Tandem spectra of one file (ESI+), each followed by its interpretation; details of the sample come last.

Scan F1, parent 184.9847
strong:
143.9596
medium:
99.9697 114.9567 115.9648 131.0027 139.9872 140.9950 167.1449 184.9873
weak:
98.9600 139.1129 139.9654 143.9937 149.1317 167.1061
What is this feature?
Likely inorganic or metal-containing ion. Estimated probability 0.80. Retention time: 1410 s.

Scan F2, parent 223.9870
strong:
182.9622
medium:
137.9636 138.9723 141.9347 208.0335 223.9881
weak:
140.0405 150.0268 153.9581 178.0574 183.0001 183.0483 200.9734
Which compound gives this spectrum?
Likely inorganic or metal-containing ion. Estimated probability 0.80. Retention time: 1410 s.

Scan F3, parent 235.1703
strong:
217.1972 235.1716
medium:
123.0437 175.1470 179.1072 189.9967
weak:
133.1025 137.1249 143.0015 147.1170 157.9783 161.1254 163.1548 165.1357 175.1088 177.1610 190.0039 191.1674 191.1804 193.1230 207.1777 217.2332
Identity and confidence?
Precursor loses C4H8 to 179.1072. Tentative composition C15H23O2+. May be an in-source fragment. Retention time: 1411 s.

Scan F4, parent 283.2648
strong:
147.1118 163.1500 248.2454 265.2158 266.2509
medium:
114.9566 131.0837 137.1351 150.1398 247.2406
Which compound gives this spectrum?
Unassigned. Retention time: 1413 s.

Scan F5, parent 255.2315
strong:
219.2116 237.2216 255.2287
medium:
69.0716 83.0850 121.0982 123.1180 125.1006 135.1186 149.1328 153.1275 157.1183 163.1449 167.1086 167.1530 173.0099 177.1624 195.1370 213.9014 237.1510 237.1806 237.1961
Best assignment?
Precursor loses H2O to 237.2216, 2 H2O to 219.2116. Formula candidates: C16H31O2+ (score 0.86, explains 45%). Assuming C16H31O2+: main product ions: 237.2216 C16H29O+, 219.2116 C16H27+, 153.1275 C10H17O+, 135.1186 C10H15+. Retention time: 1414 s.

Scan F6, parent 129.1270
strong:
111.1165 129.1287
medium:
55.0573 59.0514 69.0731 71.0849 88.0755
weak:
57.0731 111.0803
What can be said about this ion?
Precursor loses H2O to 111.1165. Tentative composition C8H17O+. May be an in-source fragment. Estimated probability 0.87. Retention time: 1415 s.

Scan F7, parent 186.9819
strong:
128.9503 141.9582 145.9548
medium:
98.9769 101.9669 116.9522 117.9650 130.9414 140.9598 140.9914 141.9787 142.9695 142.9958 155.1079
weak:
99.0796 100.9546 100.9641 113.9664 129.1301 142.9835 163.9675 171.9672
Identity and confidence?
Likely inorganic or metal-containing ion. Estimated probability 0.80. Retention time: 1415 s.

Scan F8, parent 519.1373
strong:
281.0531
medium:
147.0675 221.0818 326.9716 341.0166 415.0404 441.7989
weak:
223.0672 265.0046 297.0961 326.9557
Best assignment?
Likely siloxane background ion. Estimated probability 0.95. Retention time: 1416 s.

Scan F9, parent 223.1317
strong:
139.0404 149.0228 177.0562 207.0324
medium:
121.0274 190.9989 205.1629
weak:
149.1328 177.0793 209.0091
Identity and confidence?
Ion C13H19O3+, likely [M+H]+ of C13H18O3; structure open. Much of the strong signal is not assigned to this ion. Retention time: 1417 s.

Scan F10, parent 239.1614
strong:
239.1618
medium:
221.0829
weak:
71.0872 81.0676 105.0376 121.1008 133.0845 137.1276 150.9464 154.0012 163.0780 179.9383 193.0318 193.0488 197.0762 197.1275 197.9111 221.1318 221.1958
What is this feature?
Tentative composition C12H24NaO3+. The call may need more than this one scan. Retention time: 1418 s.

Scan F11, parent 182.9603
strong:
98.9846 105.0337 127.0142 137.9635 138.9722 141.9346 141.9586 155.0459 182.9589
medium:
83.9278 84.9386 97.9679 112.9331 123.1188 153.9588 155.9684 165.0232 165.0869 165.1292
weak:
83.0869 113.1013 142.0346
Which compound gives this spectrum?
Precursor loses CO2 to 138.9722. Retention time: 1420 s.

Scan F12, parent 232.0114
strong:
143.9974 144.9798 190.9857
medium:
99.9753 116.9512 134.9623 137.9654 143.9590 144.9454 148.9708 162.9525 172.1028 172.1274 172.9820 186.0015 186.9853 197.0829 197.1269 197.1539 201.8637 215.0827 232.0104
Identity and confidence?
Likely inorganic or metal-containing ion. Estimated probability 0.80. Retention time: 1420 s.

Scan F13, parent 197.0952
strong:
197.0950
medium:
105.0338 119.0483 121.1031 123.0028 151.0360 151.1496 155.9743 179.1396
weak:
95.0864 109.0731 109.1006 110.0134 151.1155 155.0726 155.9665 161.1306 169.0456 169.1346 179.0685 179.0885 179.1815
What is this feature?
Precursor loses C6H6 to 119.0483. Peaks explained: 119.0483 C8H7O+, 105.0338 C7H5O+. Ion C14H13O+, likely [M+H]+ of C14H12O; structure open. Retention time: 1421 s.

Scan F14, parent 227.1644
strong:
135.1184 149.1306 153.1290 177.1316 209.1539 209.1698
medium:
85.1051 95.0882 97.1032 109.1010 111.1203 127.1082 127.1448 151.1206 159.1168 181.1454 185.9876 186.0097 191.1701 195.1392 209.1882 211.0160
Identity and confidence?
Precursor loses H2O to 209.1539, CH4O to 195.1392. Small ions: 153.1290 C10H17O+, 135.1184 C10H15+. Retention time: 1422 s.

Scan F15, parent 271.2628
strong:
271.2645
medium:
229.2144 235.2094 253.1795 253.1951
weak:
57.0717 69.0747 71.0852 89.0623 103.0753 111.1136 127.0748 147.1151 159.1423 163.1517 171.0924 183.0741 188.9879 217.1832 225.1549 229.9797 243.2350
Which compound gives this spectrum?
Fragments: 243.2350 C15H31O2+, 103.0753 C5H11O2+, 71.0852 C5H11+. Ion C17H35O2+, likely [M+H]+ of C17H34O2; structure open. Retention time: 1423 s.

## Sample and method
Mass spectrometer: TripleTOF 5600
Study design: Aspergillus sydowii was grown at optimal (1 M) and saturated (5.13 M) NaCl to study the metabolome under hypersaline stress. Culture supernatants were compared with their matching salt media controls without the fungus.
This injection: run type: pooled QC; method: TripleTOF 5600+ positive, Phenyl-Hexyl nanoLC
Data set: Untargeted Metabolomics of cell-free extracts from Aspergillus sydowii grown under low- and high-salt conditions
